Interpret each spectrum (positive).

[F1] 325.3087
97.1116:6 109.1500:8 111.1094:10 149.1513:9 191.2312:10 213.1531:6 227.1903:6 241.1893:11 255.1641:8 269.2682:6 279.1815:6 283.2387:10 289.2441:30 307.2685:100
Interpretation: Composition C21H41O2+; not identified further. A better scan would help confirm this. Much of the strong signal is not assigned to this ion. Retention 1691 s.

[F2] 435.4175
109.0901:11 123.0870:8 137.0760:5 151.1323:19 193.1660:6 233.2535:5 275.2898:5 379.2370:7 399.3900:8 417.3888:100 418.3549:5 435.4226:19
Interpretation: Best ion formula, uncertain: C29H55O2+. A better scan would help confirm this. Much of the strong signal is not assigned to this ion. Retention 1707 s.

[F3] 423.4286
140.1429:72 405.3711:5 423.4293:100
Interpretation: [M+H]+ of C27H54N2O; a weak lead is N-(2,2,6,6-tetramethylpiperidin-4-yl)octadecanamide, CCCCCCCCCCCCCCCCCC(=O)NC1CC(C)(C)NC(C)(C)C1 or something close to it. Retention 1707 s.
Peaks: 423.4293 C27H55N2O+ precursor | 140.1429 C9H18N+
Chance of each structure for C27H54N2O [M+H]+: N-(2,2,6,6-tetramethylpiperidin-4-yl)octadecanamide, CCCCCCCCCCCCCCCCCC(=O)NC1CC(C)(C)NC(C)(C)C1 0.60 | not listed 0.40

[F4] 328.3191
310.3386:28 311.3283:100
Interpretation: Best ion formula, uncertain: C20H42NO2+. Much of the strong signal is not assigned to this ion. Retention 1709 s.

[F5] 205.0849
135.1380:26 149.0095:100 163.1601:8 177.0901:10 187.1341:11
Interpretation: Composition C12H13O3+; not identified further. A better scan would help confirm this. Much of the strong signal is not assigned to this ion. Retention 1710 s.

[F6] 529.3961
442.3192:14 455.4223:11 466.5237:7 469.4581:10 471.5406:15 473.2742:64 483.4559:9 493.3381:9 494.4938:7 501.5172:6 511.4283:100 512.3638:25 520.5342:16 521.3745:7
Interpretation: Best ion formula, uncertain: C32H53N2O4+. A better scan would help confirm this. Much of the strong signal is not assigned to this ion. Retention 1715 s.

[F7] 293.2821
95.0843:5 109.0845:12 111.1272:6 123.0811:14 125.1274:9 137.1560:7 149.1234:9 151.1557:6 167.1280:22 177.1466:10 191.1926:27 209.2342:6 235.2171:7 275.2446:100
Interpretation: Composition C20H37O+; not identified further. A better scan would help confirm this. Much of the strong signal is not assigned to this ion. Retention 1720 s.

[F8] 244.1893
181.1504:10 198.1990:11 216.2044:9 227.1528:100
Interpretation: Best ion formula, uncertain: C13H26NO3+. A better scan would help confirm this. Retention 1723 s.

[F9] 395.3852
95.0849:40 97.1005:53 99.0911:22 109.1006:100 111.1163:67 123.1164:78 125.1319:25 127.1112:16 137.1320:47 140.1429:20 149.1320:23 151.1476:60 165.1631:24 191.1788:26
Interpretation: C26H51O2+; most likely C26H50O2 as [M+H]+. No structure assigned. Retention 1723 s.
Peaks: 191.1788 C14H23+ | 165.1631 C12H21+ | 151.1476 C11H19+ | 149.1320 C11H17+ | 137.1320 C10H17+ | 127.1112 C8H15O+ | 125.1319 C9H17+ | 123.1164 C9H15+ | 111.1163 C8H15+ | 109.1006 C8H13+ | 97.1005 C7H13+ | 95.0849 C7H11+

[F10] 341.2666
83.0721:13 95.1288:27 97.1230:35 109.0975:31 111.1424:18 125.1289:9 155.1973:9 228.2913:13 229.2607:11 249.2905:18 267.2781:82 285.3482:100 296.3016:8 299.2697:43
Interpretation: Composition C20H37O4+; not identified further. A better scan would help confirm this. Retention 1725 s.

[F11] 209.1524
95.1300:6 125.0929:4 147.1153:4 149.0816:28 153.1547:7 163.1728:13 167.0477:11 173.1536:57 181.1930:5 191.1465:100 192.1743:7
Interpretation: Best ion formula, uncertain: C13H21O2+. Much of the strong signal is not assigned to this ion. Retention 1727 s.

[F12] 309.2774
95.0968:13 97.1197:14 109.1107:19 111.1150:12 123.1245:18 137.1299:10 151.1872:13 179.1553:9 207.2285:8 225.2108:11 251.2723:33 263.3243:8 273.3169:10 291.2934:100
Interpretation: Best ion formula, uncertain: C20H37O2+. Much of the strong signal is not assigned to this ion. Retention 1733 s.

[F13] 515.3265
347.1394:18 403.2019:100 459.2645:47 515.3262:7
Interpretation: C31H48O4P+; most likely C31H47O4P as [M+H]+. No structure assigned. Retention 1736 s.
Peaks: 515.3262 C31H48O4P+ precursor | 459.2645 C27H40O4P+ loss of C4H8 | 403.2019 C23H32O4P+ loss of C8H16 | 347.1394 C19H24O4P+ loss of C12H24

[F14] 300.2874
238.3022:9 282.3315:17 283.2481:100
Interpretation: Composition C18H38NO2+; not identified further. Retention 1737 s.

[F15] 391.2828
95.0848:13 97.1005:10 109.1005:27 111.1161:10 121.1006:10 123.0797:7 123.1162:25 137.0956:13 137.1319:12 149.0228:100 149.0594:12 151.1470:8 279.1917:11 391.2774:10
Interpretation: Best ion formula, uncertain: C24H39O4+. Retention 1739 s.
Peaks: 151.1470 C11H19+ | 149.0594 C9H9O2+ | 149.0228 C8H5O3+ | 137.1319 C10H17+ | 137.0956 C9H13O+ | 123.1162 C9H15+ | 123.0797 C8H11O+ | 121.1006 C9H13+ | 111.1161 C8H15+ | 109.1005 C8H13+ | 97.1005 C7H13+ | 95.0848 C7H11+

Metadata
Species: Homo sapiens
MS platform: LTQ Orbitrap Velos
Time: 48 h
Method: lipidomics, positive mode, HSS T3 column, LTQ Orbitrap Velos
Treatment: icMERS-CoV infection
Material: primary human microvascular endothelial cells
Extract: MPLEx chloroform phase (lipids)
Dataset: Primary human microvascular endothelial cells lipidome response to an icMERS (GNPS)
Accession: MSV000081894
